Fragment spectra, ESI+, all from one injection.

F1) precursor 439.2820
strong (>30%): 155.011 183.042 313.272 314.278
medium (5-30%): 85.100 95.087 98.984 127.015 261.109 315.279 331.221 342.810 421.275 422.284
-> [M+H]+ of C21H43O7P; a weak lead is CCCCCCCCCCCCCCCC(=O)OCC(O)COP(=O)(O)OCC or something close to it. Class: Glycerophospholipids. Observed at 516 s.
Structure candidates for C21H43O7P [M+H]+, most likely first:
- CCCCCCCCCCCCCCCC(=O)OCC(O)COP(=O)(O)OCC (0.63)
- CCCCCCCCCCCCCCCC(=O)OCC(O)COP(=O)(OC)OC (0.07)
- not listed (0.30)
Peak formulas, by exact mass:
- 313.272: C19H37O3+
- 261.109: C8H22O7P+
- 183.042: C5H12O5P+
- 127.015: C2H8O4P+
- 98.984: H4O4P+
- 85.100: C6H13+

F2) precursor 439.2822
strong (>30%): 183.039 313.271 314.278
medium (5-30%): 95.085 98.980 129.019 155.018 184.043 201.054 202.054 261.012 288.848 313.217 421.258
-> Ion C21H44O7P+, likely [M+H]+ of C21H43O7P; structure open. Class: Glycerophospholipids. Observed at 513 s.
Structure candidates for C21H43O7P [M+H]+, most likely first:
- CCCCCCCCCCCCCCCC(=O)OCC(O)COP(=O)(O)OCC (0.39)
- CCCCCCCCCCCCCCCC(=O)OCC(O)COP(=O)(OC)OC (0.09)
- not listed (0.52)
Peak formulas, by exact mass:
- 313.271: C19H37O3+
- 129.019: C5H5O4+
- 95.085: C7H11+

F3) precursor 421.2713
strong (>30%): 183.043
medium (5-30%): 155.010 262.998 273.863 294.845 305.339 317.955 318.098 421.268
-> Best ion formula, uncertain: C21H42O6P+. Another ion of the same compound would help confirm this. Observed at 519 s.

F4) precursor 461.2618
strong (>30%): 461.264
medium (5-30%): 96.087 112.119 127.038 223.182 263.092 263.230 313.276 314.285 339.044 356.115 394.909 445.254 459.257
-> The ion is C21H43NaO7P+. Another ion of the same compound would help confirm this. Observed at 514 s.

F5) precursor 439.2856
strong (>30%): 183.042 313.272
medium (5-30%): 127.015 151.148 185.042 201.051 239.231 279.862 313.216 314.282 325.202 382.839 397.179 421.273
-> Ion C21H44O7P+, likely [M+H]+ of C21H43O7P; structure open. This scan alone may not settle the call. Observed at 520 s.
Structure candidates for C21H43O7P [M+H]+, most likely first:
- CCCCCCCCCCCCCCCC(=O)OCC(O)COP(=O)(O)OCC (0.40)
- CCCCCCCCCCCCCCCC(=O)OCC(O)COP(=O)(OC)OC (0.10)
- not listed (0.50)
Peak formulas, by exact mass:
- 421.273: C21H42O6P+
- 313.272: C19H37O3+
- 201.051: C5H14O6P+
- 151.148: C11H19+
- 127.015: C2H8O4P+

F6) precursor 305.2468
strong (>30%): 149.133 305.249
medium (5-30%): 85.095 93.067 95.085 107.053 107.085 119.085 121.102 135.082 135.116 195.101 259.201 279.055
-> The ion is C20H33O2+. Observed at 521 s.

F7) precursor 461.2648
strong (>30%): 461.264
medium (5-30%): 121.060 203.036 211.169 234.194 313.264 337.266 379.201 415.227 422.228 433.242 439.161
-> Best ion formula, uncertain: C21H43NaO7P+. Another ion of the same compound would help confirm this. Observed at 516 s.

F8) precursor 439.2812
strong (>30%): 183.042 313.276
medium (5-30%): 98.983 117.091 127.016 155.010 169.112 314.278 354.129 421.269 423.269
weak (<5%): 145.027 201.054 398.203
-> The ion is C21H44O7P+. Observed at 515 s.

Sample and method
Sample origin: Citrus sinensis
Acquired on: maXis 4G
This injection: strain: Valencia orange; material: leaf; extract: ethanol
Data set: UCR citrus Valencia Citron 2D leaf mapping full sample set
